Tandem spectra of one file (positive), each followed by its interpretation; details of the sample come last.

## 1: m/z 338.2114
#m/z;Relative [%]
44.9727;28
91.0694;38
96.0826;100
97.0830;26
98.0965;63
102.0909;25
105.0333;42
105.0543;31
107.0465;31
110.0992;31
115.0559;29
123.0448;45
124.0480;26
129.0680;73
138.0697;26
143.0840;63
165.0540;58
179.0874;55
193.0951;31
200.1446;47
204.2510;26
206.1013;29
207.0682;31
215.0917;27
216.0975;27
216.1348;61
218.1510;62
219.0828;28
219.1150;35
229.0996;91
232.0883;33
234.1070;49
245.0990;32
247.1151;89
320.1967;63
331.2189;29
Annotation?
Tentative composition C22H28NO2+. Some main peaks are unassigned, so the spectrum may be mixed. RT 198 s.

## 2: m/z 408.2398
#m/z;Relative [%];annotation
63.9891;6;
102.0855;7;
104.8728;5;
108.0600;6;
109.0596;7;
113.0255;7;
114.1008;5;C5H12N3+
116.1062;5;C6H14NO+
122.0675;5;
125.8724;7;
137.0519;5;
139.0758;7;C8H11O2+
140.1071;7;C8H14NO+
141.1407;25;
142.1215;7;C8H16NO+
167.0786;6;C6H12N2NaO2+
170.1749;8;
171.1563;7;
181.0481;5;C8H6N4Na+
185.0767;9;
188.8376;6;
195.0312;5;
195.0640;100;
196.0631;5;
197.1710;6;C8H22N4Na+
199.1792;32;C11H23N2O+
223.0457;6;
252.8137;5;
253.1065;40;
261.1119;7;C14H14N4Na+
268.1115;6;
277.1253;5;
310.1605;5;C15H21N5NaO+ loss of C6H10O
324.2255;6;
341.2220;6;
408.2355;13;C21H31N5NaO2+ precursor
Identity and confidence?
[M+Na]+ of C21H31N5O2; probably buspirone, O=C1CC2(CCCC2)CC(=O)N1CCCCN1CCN(c2ncccn2)CC1 or a near isomer. Another ion of the same compound would help confirm this. (p = 0.72). RT 221 s.

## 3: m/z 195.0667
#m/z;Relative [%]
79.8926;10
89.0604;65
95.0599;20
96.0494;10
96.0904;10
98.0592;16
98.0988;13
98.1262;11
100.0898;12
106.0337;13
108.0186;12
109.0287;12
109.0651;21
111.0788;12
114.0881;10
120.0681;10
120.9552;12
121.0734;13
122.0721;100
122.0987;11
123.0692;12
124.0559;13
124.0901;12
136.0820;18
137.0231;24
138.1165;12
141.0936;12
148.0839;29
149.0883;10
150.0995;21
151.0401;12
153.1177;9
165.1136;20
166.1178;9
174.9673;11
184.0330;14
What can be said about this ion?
Tentative composition C10H11O4+. Some main peaks are unassigned, so the spectrum may be mixed. RT 222 s.

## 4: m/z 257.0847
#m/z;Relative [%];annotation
90.0089;6;C3H5ClN+
98.9779;5;
99.0011;17;C5H4Cl+
101.1380;8;
124.9830;7;
125.0154;100;C7H6Cl+ chlorobenzyl
125.0543;3;
126.0185;21;
127.0112;21;
128.0140;7;
134.9421;7;
138.9622;9;
152.0384;8;
167.0864;8;C13H11+ loss of C2H3ClN2
170.0996;7;
172.9277;2;
179.8477;6;
183.0973;5;
183.9952;8;
198.1196;8;
234.9324;5;
240.1749;6;
242.1004;6;
What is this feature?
[M+H]+ of C15H13ClN2, probably Chlormidazole, Cc1nc2ccccc2n1Cc1ccc(Cl)cc1. (p = 0.88). RT 232 s.
Ranked candidates for C15H13ClN2 [M+H]+: Chlormidazole, Cc1nc2ccccc2n1Cc1ccc(Cl)cc1, p=0.88; other, p=0.12

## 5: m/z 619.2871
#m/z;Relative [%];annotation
109.0263;13;
118.9389;14;
124.0480;15;
136.0681;21;
139.1359;17;
158.1906;11;C10H24N+
162.0287;14;
175.1122;12;
184.0438;14;
195.0668;100;
196.0785;15;
223.8997;14;
224.0844;17;
241.0857;11;
253.1208;13;
296.1410;18;
297.1317;9;
312.9962;15;
318.1191;13;
340.9832;19;
357.0300;21;
392.9837;16;
396.9035;9;
397.0978;17;
401.8555;12;
407.2227;18;
408.2172;27;
460.0513;8;
472.1945;11;
492.0649;17;
507.0291;10;
539.0892;13;
544.0126;11;
551.3207;14;
555.6848;11;
594.9445;14;
What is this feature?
Tentative composition C36H44N4NaS2+. Another ion of the same compound would help confirm this. (p = 0.57). RT 248 s.

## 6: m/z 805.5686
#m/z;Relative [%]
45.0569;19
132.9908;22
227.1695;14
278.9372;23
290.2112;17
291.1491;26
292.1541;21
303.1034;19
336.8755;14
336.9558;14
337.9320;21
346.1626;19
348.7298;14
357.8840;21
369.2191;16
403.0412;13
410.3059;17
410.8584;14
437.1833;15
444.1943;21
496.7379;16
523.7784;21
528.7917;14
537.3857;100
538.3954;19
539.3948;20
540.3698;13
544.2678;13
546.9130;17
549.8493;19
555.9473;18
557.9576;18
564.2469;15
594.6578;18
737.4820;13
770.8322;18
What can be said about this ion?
A weak lead: PS 36:2, C42H78NO10P, [M+NH4]+. Some main peaks are unassigned, so the spectrum may be mixed. RT 322 s.

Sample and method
Acquired on: maXis
Extract: methanol
Run type: standard
Dose: 10 µM
Project: NIH Pharmacologically Active Library
Repository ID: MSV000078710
